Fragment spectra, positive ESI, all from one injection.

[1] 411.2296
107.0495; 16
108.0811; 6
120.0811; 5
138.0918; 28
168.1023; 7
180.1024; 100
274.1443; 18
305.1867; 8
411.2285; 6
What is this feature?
Likely formula C24H30N2O4 ([M+H]+, ion C24H31N2O4+). Confidence 0.89. Retention time: 4.4 min.
Peak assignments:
- 411.2285: C24H31N2O4+ precursor
- 305.1867: C17H25N2O3+ (loss of C7H6O)
- 274.1443: C16H20NO3+ (loss of C8H11NO)
- 180.1024: C10H14NO2+
- 168.1023: C9H14NO2+
- 138.0918: C8H12NO+
- 120.0811: C8H10N+
- 108.0811: C7H10N+
- 107.0495: C7H7O+

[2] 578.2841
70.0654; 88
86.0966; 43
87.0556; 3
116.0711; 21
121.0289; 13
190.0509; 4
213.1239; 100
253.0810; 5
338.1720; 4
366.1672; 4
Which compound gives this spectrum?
Ion formula probably C27H40N5O9+. Confidence 0.66. Retention time: 4.4 min.
Peak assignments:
- 213.1239: C10H17N2O3+
- 190.0509: C10H8NO3+
- 121.0289: C7H5O2+
- 116.0711: C5H10NO2+
- 86.0966: C5H12N+
- 70.0654: C4H8N+

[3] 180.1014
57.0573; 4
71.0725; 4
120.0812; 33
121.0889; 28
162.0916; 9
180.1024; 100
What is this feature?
Likely formula C10H13NO2 ([M+H]+, ion C10H14NO2+). Confidence 0.84. Retention time: 4.4 min.
Peak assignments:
- 180.1024: C10H14NO2+ precursor
- 162.0916: C10H12NO+ (loss of H2O)
- 120.0812: C8H10N+ (loss of C2H4O2)

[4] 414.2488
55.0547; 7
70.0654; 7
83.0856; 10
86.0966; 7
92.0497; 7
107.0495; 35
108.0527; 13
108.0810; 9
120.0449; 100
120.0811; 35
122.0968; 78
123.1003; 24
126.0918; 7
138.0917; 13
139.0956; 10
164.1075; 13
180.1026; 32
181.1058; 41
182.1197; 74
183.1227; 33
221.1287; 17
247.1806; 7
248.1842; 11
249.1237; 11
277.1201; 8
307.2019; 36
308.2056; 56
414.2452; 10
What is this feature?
Small ions: 122.0968 C8H12N+, 120.0811 C8H10N+, 92.0497 C6H6N+, 86.0966 C5H12N+, 83.0856 C6H11+, 70.0654 C4H8N+, 55.0547 C4H7+. Possible markers: 120.0811 (phenylalanine immonium). Retention time: 4.4 min.

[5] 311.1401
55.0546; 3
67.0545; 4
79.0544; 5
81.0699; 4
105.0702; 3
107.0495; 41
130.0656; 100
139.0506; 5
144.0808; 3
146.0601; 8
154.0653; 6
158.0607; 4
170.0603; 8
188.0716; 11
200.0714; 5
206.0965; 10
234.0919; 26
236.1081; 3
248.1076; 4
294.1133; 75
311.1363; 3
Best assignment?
Tentatively O=C(O)C(Cc1c[nH]c2ccccc12)NCc1ccc(O)cc1 or a related isomer (C18H18N2O3, [M+H]+). Confidence 0.51. Retention time: 4.4 min.
Peak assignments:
- 311.1363: C18H19N2O3+ precursor
- 294.1133: C18H16NO3+ (loss of NH3)
- 248.1076: C17H14NO+ (loss of CH5NO2)
- 234.0919: C16H12NO+ (loss of C2H7NO2)
- 206.0965: C15H12N+ (loss of C3H7NO3)
- 200.0714: C12H10NO2+ (loss of C6H9NO)
- 188.0716: C11H10NO2+ (loss of C7H9NO)
- 170.0603: C11H8NO+ (loss of C7H11NO2)
- 154.0653: C11H8N+ (loss of C7H11NO3)
- 146.0601: C9H8NO+ (loss of C9H11NO2)
- 139.0506: C6H7N2O2+ (loss of C12H12O)
- 130.0656: C9H8N+ (loss of C9H11NO3)
- 107.0495: C7H7O+
- 79.0544: C6H7+
Chance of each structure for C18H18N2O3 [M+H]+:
- O=C(O)C(Cc1c[nH]c2ccccc12)NCc1ccc(O)cc1: 0.31
- none of these: 0.69

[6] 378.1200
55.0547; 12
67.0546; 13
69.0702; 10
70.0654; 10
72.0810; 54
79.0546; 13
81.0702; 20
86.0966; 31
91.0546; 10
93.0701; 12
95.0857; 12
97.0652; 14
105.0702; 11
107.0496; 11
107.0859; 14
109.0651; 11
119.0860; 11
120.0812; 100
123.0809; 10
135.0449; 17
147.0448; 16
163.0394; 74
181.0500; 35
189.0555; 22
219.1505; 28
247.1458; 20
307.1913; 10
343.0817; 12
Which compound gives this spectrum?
Ion formula probably C18H20NO8+. A better scan would help confirm this. Confidence 0.76. Retention time: 4.4 min.
Peak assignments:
- 343.0817: C18H15O7+ (loss of H2O + NH3)
- 189.0555: C11H9O3+ (loss of C7H11NO5)
- 181.0500: C9H9O4+ (loss of C9H11NO4)
- 163.0394: C9H7O3+
- 147.0448: C9H7O2+
- 135.0449: C8H7O2+
- 123.0809: C8H11O+
- 119.0860: C9H11+
- 109.0651: C7H9O+
- 107.0859: C8H11+
- 107.0496: C7H7O+
- 105.0702: C8H9+
- 97.0652: C6H9O+
- 95.0857: C7H11+
- 93.0701: C7H9+
- 91.0546: C7H7+
- 81.0702: C6H9+
- 79.0546: C6H7+
- 69.0702: C5H9+
- 67.0546: C5H7+
- 55.0547: C4H7+

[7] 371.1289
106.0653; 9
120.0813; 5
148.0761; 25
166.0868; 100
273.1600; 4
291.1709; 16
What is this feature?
Ion formula probably C16H23N2O6S+. This ion alone may not settle the call. Confidence 0.80. Retention time: 4.4 min.
Peak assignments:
- 291.1709: C16H23N2O3+ (loss of SO3)
- 273.1600: C16H21N2O2+ (loss of H2O4S)
- 166.0868: C9H12NO2+
- 148.0761: C9H10NO+
- 120.0813: C8H10N+
- 106.0653: C7H8N+

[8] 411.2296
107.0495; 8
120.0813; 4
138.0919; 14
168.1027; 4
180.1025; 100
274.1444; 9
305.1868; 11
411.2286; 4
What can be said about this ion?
Likely formula C24H30N2O4 ([M+H]+, ion C24H31N2O4+). Confidence 0.89. Retention time: 4.4 min.
Peak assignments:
- 411.2286: C24H31N2O4+ precursor
- 305.1868: C17H25N2O3+ (loss of C7H6O)
- 274.1444: C16H20NO3+ (loss of C8H11NO)
- 180.1025: C10H14NO2+
- 138.0919: C8H12NO+
- 120.0813: C8H10N+
- 107.0495: C7H7O+

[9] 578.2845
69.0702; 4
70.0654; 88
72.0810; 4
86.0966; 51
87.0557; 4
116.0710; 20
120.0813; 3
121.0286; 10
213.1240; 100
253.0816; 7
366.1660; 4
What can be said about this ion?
Ion formula probably C27H40N5O9+. Confidence 0.66. Retention time: 4.4 min.
Peak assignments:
- 253.0816: C11H13N2O5+
- 213.1240: C10H17N2O3+
- 121.0286: C7H5O2+
- 116.0710: C5H10NO2+
- 86.0966: C5H12N+
- 70.0654: C4H8N+

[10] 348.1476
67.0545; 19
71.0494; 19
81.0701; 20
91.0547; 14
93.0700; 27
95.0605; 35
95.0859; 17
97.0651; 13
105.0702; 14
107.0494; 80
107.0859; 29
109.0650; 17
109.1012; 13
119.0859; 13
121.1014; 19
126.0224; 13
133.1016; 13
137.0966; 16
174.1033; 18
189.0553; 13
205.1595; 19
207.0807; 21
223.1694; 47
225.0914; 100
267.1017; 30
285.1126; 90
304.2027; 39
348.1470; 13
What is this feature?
Ion formula probably C18H22NO6+. A better scan would help confirm this. Confidence 0.64. Retention time: 4.5 min.
Peak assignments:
- 348.1470: C18H22NO6+ precursor
- 285.1126: C17H17O4+ (loss of CH5NO2)
- 267.1017: C17H15O3+ (loss of CH7NO3)
- 225.0914: C15H13O2+ (loss of C3H9NO4)
- 207.0807: C15H11O+ (loss of C3H11NO5)
- 189.0553: C11H9O3+ (loss of C7H13NO3)
- 137.0966: C9H13O+
- 133.1016: C10H13+
- 121.1014: C9H13+
- 119.0859: C9H11+
- 109.1012: C8H13+
- 109.0650: C7H9O+
- 107.0859: C8H11+
- 107.0494: C7H7O+
- 105.0702: C8H9+
- 97.0651: C6H9O+
- 95.0859: C7H11+
- 93.0700: C7H9+
- 91.0547: C7H7+
- 81.0701: C6H9+
- 71.0494: C4H7O+
- 67.0545: C5H7+

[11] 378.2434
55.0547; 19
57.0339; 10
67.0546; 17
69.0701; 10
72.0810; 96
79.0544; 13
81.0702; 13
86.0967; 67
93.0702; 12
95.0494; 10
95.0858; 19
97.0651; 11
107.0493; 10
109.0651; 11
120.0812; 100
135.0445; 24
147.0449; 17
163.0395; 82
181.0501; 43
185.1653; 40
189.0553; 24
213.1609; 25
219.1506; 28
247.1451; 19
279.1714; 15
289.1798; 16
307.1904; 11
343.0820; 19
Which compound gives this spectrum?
Tentatively Val-Phe-Ile, CCC(C)C(NC(=O)C(Cc1ccccc1)NC(=O)C(N)C(C)C)C(=O)O or a related isomer (C20H31N3O4, [M+H]+). Likely class: Polypeptides. Confidence 0.52. Retention time: 4.5 min.
Peak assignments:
- 307.1904: C18H27O4+ (loss of C2H5N3)
- 289.1798: C18H25O3+ (loss of C2H7N3O)
- 279.1714: C15H23N2O3+ (loss of C5H9NO)
- 247.1451: C14H19N2O2+ (loss of C6H13NO2)
- 219.1506: C13H19N2O+ (loss of C7H13NO3)
- 213.1609: C11H21N2O2+ (loss of C9H11NO2)
- 189.0553: C11H9O3+ (loss of C9H23N3O)
- 185.1653: C10H21N2O+ (loss of C10H11NO3)
- 181.0501: C9H9O4+ (loss of C11H23N3)
- 163.0395: C9H7O3+
- 147.0449: C9H7O2+
- 135.0445: C8H7O2+
- 120.0812: C8H10N+
- 109.0651: C7H9O+
- 107.0493: C7H7O+
- 97.0651: C6H9O+
- 95.0858: C7H11+
- 95.0494: C6H7O+
- 93.0702: C7H9+
- 86.0967: C5H12N+
- 81.0702: C6H9+
- 79.0544: C6H7+
- 72.0810: C4H10N+
- 69.0701: C5H9+
- 67.0546: C5H7+
- 57.0339: C3H5O+
- 55.0547: C4H7+

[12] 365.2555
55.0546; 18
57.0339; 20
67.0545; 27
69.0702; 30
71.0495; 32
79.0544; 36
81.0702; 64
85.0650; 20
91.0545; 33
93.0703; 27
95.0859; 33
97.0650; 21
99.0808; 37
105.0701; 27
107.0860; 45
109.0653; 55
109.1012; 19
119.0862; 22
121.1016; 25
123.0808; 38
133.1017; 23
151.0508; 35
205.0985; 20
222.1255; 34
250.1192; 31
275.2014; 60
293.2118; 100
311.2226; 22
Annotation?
Likely formula C18H36O7 ([M+H]+, ion C18H37O7+). Confidence 0.73. Retention time: 4.5 min.
Peak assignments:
- 311.2226: C18H31O4+ (loss of 3 H2O)
- 293.2118: C18H29O3+ (loss of H8O4)
- 275.2014: C18H27O2+ (loss of H10O5)
- 133.1017: C10H13+
- 123.0808: C8H11O+
- 121.1016: C9H13+
- 119.0862: C9H11+
- 109.1012: C8H13+
- 109.0653: C7H9O+
- 107.0860: C8H11+
- 105.0701: C8H9+
- 99.0808: C6H11O+
- 97.0650: C6H9O+
- 95.0859: C7H11+
- 93.0703: C7H9+
- 91.0545: C7H7+
- 85.0650: C5H9O+
- 81.0702: C6H9+
- 79.0544: C6H7+
- 71.0495: C4H7O+
- 69.0702: C5H9+
- 67.0545: C5H7+
- 57.0339: C3H5O+
- 55.0546: C4H7+

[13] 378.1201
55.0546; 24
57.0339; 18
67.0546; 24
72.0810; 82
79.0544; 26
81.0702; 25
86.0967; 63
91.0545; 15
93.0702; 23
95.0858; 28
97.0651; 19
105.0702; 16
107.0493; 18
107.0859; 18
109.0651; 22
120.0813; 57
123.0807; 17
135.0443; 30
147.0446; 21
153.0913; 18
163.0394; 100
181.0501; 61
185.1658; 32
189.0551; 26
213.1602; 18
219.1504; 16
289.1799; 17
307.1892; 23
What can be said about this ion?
Ion formula probably C18H20NO8+. A better scan would help confirm this. Confidence 0.84. Retention time: 4.5 min.
Peak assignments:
- 189.0551: C11H9O3+ (loss of C7H11NO5)
- 181.0501: C9H9O4+ (loss of C9H11NO4)
- 163.0394: C9H7O3+
- 153.0913: C9H13O2+
- 147.0446: C9H7O2+
- 135.0443: C8H7O2+
- 123.0807: C8H11O+
- 109.0651: C7H9O+
- 107.0859: C8H11+
- 107.0493: C7H7O+
- 105.0702: C8H9+
- 97.0651: C6H9O+
- 95.0858: C7H11+
- 93.0702: C7H9+
- 91.0545: C7H7+
- 81.0702: C6H9+
- 79.0544: C6H7+
- 67.0546: C5H7+
- 57.0339: C3H5O+
- 55.0546: C4H7+

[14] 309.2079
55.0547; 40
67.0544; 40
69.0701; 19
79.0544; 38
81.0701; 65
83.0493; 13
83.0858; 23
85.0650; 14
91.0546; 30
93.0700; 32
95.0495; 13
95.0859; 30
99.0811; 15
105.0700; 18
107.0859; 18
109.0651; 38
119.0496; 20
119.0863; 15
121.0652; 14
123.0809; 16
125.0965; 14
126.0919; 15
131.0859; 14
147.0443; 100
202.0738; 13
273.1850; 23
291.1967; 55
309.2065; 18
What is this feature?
Ion formula probably C18H29O4+. A better scan would help confirm this. Confidence 0.73. Retention time: 4.5 min.
Peak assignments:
- 309.2065: C18H29O4+ precursor
- 291.1967: C18H27O3+ (loss of H2O)
- 273.1850: C18H25O2+ (loss of 2 H2O)
- 147.0443: C9H7O2+ (loss of C9H22O2)
- 131.0859: C10H11+ (loss of C8H18O4)
- 125.0965: C8H13O+ (loss of C10H16O3)
- 123.0809: C8H11O+ (loss of C10H18O3)
- 121.0652: C8H9O+ (loss of C10H20O3)
- 119.0863: C9H11+ (loss of C9H18O4)
- 119.0496: C8H7O+ (loss of C10H22O3)
- 109.0651: C7H9O+
- 107.0859: C8H11+
- 105.0700: C8H9+
- 99.0811: C6H11O+
- 95.0859: C7H11+
- 95.0495: C6H7O+
- 93.0700: C7H9+
- 91.0546: C7H7+
- 85.0650: C5H9O+
- 83.0858: C6H11+
- 83.0493: C5H7O+
- 81.0701: C6H9+
- 79.0544: C6H7+
- 69.0701: C5H9+
- 67.0544: C5H7+
- 55.0547: C4H7+

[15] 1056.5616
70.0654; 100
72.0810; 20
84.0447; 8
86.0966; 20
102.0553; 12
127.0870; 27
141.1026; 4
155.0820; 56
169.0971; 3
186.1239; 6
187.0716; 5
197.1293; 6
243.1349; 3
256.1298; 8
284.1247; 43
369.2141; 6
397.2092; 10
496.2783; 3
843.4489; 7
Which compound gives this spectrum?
Ion formula probably C46H78N11O17+. Confidence 0.60. Retention time: 4.5 min.
Peak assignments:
- 197.1293: C10H17N2O2+
- 186.1239: C8H16N3O2+
- 155.0820: C7H11N2O2+
- 127.0870: C6H11N2O+
- 102.0553: C4H8NO2+
- 86.0966: C5H12N+
- 84.0447: C4H6NO+
- 72.0810: C4H10N+
- 70.0654: C4H8N+

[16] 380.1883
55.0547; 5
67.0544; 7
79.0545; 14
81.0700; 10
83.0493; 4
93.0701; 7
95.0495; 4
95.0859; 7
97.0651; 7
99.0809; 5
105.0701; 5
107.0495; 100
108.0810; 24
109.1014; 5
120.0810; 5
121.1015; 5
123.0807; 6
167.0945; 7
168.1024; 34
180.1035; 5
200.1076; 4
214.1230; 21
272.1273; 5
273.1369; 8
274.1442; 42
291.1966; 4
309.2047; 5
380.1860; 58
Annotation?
Small ions: 109.1014 C8H13+, 108.0810 C7H10N+, 95.0859 C7H11+, 93.0701 C7H9+, 81.0700 C6H9+, 79.0545 C6H7+, 67.0544 C5H7+, 55.0547 C4H7+. Ranked ion formulas (unconfirmed): C23H26NO4+ (97% of fragment height); C20H30NO4S+ (100% of fragment height). Retention time: 4.5 min.

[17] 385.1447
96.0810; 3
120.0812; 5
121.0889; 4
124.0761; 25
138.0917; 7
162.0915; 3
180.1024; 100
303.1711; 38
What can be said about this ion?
Small ions: 120.0812 C8H10N+. Ranked ion formulas (unconfirmed): C17H25N2O6S+ (100% of fragment height). Retention time: 4.5 min.

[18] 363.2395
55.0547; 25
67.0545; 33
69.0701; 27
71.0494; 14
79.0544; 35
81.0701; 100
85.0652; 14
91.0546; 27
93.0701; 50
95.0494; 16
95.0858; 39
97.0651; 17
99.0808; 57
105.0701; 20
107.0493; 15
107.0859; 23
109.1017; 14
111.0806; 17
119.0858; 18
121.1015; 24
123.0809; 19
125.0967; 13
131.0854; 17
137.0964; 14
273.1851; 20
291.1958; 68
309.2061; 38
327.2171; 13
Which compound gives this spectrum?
Likely formula C18H34O7 ([M+H]+, ion C18H35O7+). A better scan would help confirm this. Confidence 0.88. Retention time: 4.5 min.
Peak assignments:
- 327.2171: C18H31O5+ (loss of 2 H2O)
- 309.2061: C18H29O4+ (loss of 3 H2O)
- 291.1958: C18H27O3+ (loss of H8O4)
- 273.1851: C18H25O2+ (loss of H10O5)
- 137.0964: C9H13O+
- 131.0854: C10H11+
- 125.0967: C8H13O+
- 123.0809: C8H11O+
- 121.1015: C9H13+
- 119.0858: C9H11+
- 111.0806: C7H11O+
- 109.1017: C8H13+
- 107.0859: C8H11+
- 107.0493: C7H7O+
- 105.0701: C8H9+
- 99.0808: C6H11O+
- 97.0651: C6H9O+
- 95.0858: C7H11+
- 95.0494: C6H7O+
- 93.0701: C7H9+
- 91.0546: C7H7+
- 85.0652: C5H9O+
- 81.0701: C6H9+
- 79.0544: C6H7+
- 71.0494: C4H7O+
- 69.0701: C5H9+
- 67.0545: C5H7+
- 55.0547: C4H7+

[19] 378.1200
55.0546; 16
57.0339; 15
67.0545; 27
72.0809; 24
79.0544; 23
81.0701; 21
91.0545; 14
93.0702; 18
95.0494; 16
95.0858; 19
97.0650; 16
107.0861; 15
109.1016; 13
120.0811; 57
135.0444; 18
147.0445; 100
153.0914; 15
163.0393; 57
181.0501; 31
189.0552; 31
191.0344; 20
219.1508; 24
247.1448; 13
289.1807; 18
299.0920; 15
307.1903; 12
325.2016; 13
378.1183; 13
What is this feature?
Ion formula probably C18H20NO8+. A better scan would help confirm this. Confidence 0.85. Retention time: 4.5 min.
Peak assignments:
- 378.1183: C18H20NO8+ precursor
- 299.0920: C17H15O5+ (loss of CH5NO3)
- 191.0344: C10H7O4+ (loss of C8H13NO4)
- 189.0552: C11H9O3+ (loss of C7H11NO5)
- 181.0501: C9H9O4+ (loss of C9H11NO4)
- 163.0393: C9H7O3+
- 153.0914: C9H13O2+
- 147.0445: C9H7O2+
- 135.0444: C8H7O2+
- 109.1016: C8H13+
- 107.0861: C8H11+
- 97.0650: C6H9O+
- 95.0858: C7H11+
- 95.0494: C6H7O+
- 93.0702: C7H9+
- 91.0545: C7H7+
- 81.0701: C6H9+
- 79.0544: C6H7+
- 67.0545: C5H7+
- 57.0339: C3H5O+
- 55.0546: C4H7+

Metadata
Organism or sample type: Mus musculus
MS platform: Q Exactive
Title: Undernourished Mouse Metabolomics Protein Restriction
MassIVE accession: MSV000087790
